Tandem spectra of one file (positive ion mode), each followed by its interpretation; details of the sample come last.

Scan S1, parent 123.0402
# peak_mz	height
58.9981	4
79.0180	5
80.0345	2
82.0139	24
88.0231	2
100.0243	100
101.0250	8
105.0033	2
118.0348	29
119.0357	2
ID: Reads as magnesium adduct ion (MgC4H7N2O+). Estimated probability 0.89. Elutes at 14 s.

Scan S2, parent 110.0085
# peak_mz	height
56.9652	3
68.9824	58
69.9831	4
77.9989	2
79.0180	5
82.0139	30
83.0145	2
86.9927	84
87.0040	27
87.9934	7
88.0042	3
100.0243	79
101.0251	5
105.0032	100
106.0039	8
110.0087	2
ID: Reads as magnesium adduct ion (MgC3H4NO2+). Estimated probability 0.96. Elutes at 14 s.

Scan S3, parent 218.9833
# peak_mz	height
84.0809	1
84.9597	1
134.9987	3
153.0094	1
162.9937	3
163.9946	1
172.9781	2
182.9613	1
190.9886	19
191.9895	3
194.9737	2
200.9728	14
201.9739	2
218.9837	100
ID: Tentative composition C7H4N2NaO3S+. The call may need more than this one scan. Estimated probability 0.69. Elutes at 14 s.
Fragment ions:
218.9837 = C7H4N2NaO3S+ (precursor)
190.9886 = C6H4N2NaO2S+ (CO lost)
162.9937 = C5H4N2NaOS+ (C2O2 lost)
134.9987 = C4H4N2NaS+ (C3O3 lost)

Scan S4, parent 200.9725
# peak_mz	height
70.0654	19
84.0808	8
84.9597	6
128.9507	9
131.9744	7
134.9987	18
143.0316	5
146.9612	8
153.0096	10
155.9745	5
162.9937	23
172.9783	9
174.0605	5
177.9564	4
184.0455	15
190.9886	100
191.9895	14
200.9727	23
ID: Reads as iron adduct ion (FeC5H7NO4+). A better scan would help confirm this. Estimated probability 0.95. Elutes at 14 s.

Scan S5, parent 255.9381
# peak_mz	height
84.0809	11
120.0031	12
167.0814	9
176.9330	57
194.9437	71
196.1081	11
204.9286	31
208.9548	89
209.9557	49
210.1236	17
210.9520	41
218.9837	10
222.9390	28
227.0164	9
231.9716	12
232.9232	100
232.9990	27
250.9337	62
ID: Likely inorganic or metal-containing ion. Estimated probability 0.80. Elutes at 14 s.

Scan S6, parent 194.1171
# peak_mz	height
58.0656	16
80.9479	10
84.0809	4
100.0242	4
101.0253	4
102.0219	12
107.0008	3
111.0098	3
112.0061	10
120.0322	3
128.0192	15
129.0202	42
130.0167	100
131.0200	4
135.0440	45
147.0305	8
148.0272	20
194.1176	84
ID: Tentative composition C11H16NO2+. Much of the strong signal is not assigned to this ion. Elutes at 14 s.

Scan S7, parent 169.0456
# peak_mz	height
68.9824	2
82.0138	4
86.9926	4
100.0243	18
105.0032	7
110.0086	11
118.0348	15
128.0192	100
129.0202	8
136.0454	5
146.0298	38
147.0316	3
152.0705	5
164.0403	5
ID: Reads as magnesium adduct ion (MgC5H9N2O3+). A better scan would help confirm this. Estimated probability 0.91. Elutes at 15 s.

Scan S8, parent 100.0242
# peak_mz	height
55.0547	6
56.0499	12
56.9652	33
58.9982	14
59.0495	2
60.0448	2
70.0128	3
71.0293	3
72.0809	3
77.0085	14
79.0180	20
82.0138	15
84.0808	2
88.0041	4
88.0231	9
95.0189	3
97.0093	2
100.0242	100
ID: Reads as magnesium adduct ion (MgC2H6NO2+). Estimated probability 0.65. Elutes at 15 s.

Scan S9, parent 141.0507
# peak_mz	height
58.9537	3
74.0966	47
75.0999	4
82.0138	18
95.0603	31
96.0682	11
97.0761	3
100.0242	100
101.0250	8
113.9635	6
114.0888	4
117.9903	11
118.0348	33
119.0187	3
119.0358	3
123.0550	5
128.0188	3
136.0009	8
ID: Reads as magnesium adduct ion (MgC4H9N2O2+). Estimated probability 0.52. Elutes at 15 s.

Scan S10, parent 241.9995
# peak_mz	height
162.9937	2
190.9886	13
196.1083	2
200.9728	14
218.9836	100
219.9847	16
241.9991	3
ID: Likely inorganic or metal-containing ion. Estimated probability 0.80. Elutes at 16 s.

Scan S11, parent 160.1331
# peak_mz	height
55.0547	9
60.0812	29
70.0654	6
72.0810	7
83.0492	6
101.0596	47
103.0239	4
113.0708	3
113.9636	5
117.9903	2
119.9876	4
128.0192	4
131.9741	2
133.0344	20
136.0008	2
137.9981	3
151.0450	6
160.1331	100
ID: The ion is C8H18NO2+. A better scan would help confirm this. Estimated probability 0.98. Elutes at 16 s.
Fragment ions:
160.1331 = C8H18NO2+ (precursor)
101.0596 = C5H9O2+ (C3H9N lost)
83.0492 = C5H7O+ (C3H11NO lost)
72.0810 = C4H10N+ (C4H8O2 lost)
70.0654 = C4H8N+ (C4H10O2 lost)
60.0812 = C3H10N+ (C5H8O2 lost)
55.0547 = C4H7+ (C4H11NO2 lost)

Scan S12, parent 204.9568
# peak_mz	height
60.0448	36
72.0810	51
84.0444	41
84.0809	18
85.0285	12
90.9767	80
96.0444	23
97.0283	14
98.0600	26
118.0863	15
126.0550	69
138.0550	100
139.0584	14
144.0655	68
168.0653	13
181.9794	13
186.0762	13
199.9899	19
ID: No formula scored well. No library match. Elutes at 17 s.

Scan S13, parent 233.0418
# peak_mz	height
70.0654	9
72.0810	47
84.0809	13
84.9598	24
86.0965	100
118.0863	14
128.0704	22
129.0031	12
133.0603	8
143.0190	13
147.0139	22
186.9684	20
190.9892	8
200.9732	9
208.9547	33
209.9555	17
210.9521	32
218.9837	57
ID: Low-mass fragments fit 128.0704 C6H10NO2+, 84.0809 C5H10N+, 72.0810 C4H10N+, 70.0654 C4H8N+. No formula scored well. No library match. Elutes at 17 s.

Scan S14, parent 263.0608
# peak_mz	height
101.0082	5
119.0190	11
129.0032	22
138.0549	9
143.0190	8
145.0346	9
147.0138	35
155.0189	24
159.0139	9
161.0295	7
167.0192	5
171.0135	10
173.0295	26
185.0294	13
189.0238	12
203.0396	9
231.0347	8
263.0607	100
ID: Mass differences fit CH4O to 231.0347, C2H4O2 to 203.0396, C6H10O5 to 101.0082. No formula scored well. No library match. Elutes at 18 s.

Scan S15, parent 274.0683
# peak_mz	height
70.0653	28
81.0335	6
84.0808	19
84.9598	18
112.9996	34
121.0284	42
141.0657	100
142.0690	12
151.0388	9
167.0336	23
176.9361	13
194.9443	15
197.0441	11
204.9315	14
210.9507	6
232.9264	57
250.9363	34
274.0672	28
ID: The ion is C9H17KNO6+. Another ion of the same compound would help confirm this. Much of the strong signal is not assigned to this ion. Elutes at 18 s.

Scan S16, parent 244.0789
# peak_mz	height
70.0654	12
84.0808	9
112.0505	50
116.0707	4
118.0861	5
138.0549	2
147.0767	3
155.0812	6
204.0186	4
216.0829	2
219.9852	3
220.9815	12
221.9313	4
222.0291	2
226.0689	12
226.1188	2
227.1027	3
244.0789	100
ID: The ion is C8H15NNaO6+. A better scan would help confirm this. Elutes at 18 s.

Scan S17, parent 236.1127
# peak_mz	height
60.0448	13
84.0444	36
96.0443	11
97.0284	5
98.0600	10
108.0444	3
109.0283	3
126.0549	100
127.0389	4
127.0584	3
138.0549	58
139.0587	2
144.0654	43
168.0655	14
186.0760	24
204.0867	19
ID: [M+H]+ of C9H17NO6; probably Methyl 2-acetamido-2-deoxy-glucopyranoside, COC1OC(CO)C(O)C(O)C1NC(C)=O or a near isomer. Class: Organooxygen compounds. Estimated probability 0.84. Elutes at 18 s.
Ranked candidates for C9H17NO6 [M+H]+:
Methyl 2-acetamido-2-deoxy-glucopyranoside, COC1OC(CO)C(O)C(O)C1NC(C)=O: 0.30
COC1OC(CO)C(O)C(NC(C)=O)C1O: 0.04
COC1OC(C(O)CO)C(O)C1NC(C)=O: 0.03
not listed: 0.63
Fragment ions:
204.0867 = C8H14NO5+ (CH4O lost)
186.0760 = C8H12NO4+ (CH6O2 lost)
168.0655 = C8H10NO3+ (CH8O3 lost)
144.0654 = C6H10NO3+ (C3H8O3 lost)
138.0549 = C7H8NO2+ (C2H10O4 lost)
126.0549 = C6H8NO2+ (C3H10O4 lost)
98.0600 = C5H8NO+ (C4H10O5 lost)
97.0284 = C5H5O2+ (C4H13NO4 lost)
96.0443 = C5H6NO+ (C4H12O5 lost)
84.0444 = C4H6NO+ (C5H12O5 lost)
60.0448 = C2H6NO+ (C7H12O5 lost)

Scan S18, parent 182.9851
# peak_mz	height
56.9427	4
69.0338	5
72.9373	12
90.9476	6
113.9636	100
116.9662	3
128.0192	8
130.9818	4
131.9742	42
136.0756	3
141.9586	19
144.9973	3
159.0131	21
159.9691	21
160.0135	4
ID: Likely inorganic or metal-containing ion. Estimated probability 0.80. Elutes at 19 s.

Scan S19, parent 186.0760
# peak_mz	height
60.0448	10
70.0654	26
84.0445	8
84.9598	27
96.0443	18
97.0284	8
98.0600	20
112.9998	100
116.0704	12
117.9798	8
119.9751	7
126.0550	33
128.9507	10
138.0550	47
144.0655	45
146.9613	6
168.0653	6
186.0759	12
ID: The ion is C8H12NO4+. May be an in-source fragment. Estimated probability 1.00. Elutes at 19 s.
Fragment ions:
186.0759 = C8H12NO4+ (precursor)
168.0653 = C8H10NO3+ (H2O lost)
144.0655 = C6H10NO3+ (C2H2O lost)
138.0550 = C7H8NO2+ (CH4O2 lost)
126.0550 = C6H8NO2+ (C2H4O2 lost)
116.0704 = C5H10NO2+ (C3H2O2 lost)
98.0600 = C5H8NO+ (C3H4O3 lost)
97.0284 = C5H5O2+ (C3H7NO2 lost)
96.0443 = C5H6NO+ (C3H6O3 lost)
84.0445 = C4H6NO+ (C4H6O3 lost)
70.0654 = C4H8N+ (C4H4O4 lost)
60.0448 = C2H6NO+ (C6H6O3 lost)

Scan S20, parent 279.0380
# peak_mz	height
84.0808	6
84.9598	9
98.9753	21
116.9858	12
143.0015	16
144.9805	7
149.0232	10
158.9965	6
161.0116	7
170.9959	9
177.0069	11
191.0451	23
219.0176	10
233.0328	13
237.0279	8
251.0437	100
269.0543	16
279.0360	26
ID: Reads as calcium adduct ion (CaC8H15O8+). Estimated probability 0.87. Elutes at 19 s.

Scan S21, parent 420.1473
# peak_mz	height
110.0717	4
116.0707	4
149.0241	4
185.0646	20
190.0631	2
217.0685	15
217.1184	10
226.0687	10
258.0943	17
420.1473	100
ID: Tentative composition C15H27NNaO11+. Estimated probability 0.50. Elutes at 20 s.
Ranked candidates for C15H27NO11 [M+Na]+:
COC1OC(CO)C(O)C(OC2OC(CO)C(O)C(O)C2NC(C)=O)C1O: 0.10
beta-Galp-(1->4)-GlcpNAc-OMe, COC1OC(CO)C(OC2OC(CO)C(O)C(O)C2O)C(O)C1NC(C)=O: 0.04
COC1OC(CO)C(O)C(OC2OC(CO)C(O)C(O)C2O)C1NC(C)=O: 0.04
not listed: 0.82
Fragment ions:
420.1473 = C15H27NNaO11+ (precursor)
258.0943 = C9H17NNaO6+ (C6H10O5 lost)
226.0687 = C8H13NNaO5+ (C7H14O6 lost)
217.0685 = C7H14NaO6+
185.0646 = C5H13O7+
149.0241 = C8H5O3+
116.0707 = C5H10NO2+

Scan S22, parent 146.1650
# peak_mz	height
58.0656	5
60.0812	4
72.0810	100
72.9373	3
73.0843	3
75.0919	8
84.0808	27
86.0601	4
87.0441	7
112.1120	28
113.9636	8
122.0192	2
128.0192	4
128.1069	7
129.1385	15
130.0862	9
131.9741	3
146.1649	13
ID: [M+H]+ of C7H19N3, probably spermidine, NCCCCNCCCN. Class: Organonitrogen compounds. Estimated probability 0.89. Elutes at 20 s.
Ranked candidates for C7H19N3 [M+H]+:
spermidine, NCCCCNCCCN: 0.89
not listed: 0.11
Fragment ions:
146.1649 = C7H20N3+ (precursor)
129.1385 = C7H17N2+ (NH3 lost)
75.0919 = C3H11N2+ (C4H9N lost)
72.0810 = C4H10N+ (C3H10N2 lost)
58.0656 = C3H8N+ (C4H12N2 lost)

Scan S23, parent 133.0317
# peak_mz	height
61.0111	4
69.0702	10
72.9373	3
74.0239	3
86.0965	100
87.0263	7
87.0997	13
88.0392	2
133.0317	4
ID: Low-mass fragments fit 69.0702 C5H9+. No formula scored well. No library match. Elutes at 20 s.

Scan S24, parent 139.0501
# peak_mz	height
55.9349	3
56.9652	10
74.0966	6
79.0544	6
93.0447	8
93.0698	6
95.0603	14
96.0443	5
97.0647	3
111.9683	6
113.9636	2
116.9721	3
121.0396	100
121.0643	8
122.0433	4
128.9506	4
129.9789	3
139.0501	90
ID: [M+H]+ of C6H6N2O2, probably Urocanic acid, O=C(O)C=Cc1cnc[nH]1. Estimated probability 0.74. Elutes at 21 s.
Ranked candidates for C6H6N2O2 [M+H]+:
Urocanic acid, O=C(O)C=Cc1cnc[nH]1: 0.74
2-(1H-pyrimidin-6-ylidene)acetic acid, O=C(O)C=C1C=CN=CN1: 0.05
not listed: 0.21
Fragment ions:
139.0501 = C6H7N2O2+ (precursor)
121.0396 = C6H5N2O+ (H2O lost)
96.0443 = C5H6NO+ (HNCO lost)
95.0603 = C5H7N2+ (CO2 lost)
93.0447 = C5H5N2+ (CH2O2 lost)

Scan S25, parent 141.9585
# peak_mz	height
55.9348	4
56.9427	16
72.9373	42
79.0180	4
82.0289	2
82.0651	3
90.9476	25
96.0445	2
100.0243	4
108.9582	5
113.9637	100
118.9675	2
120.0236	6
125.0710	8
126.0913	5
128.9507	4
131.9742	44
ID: Likely inorganic or metal-containing ion. Estimated probability 0.80. Elutes at 21 s.

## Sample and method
Organism or sample type: Mus musculus
Acquired on: Q Exactive
Study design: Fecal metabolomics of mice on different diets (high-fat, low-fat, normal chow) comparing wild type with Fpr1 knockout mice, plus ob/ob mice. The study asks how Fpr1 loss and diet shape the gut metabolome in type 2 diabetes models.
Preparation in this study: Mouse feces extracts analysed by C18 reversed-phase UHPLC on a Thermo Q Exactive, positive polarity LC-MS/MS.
Genotype: Fpr1 knockout
Material: feces
Medium: high-fat diet
Dataset: SEED - Fpr1
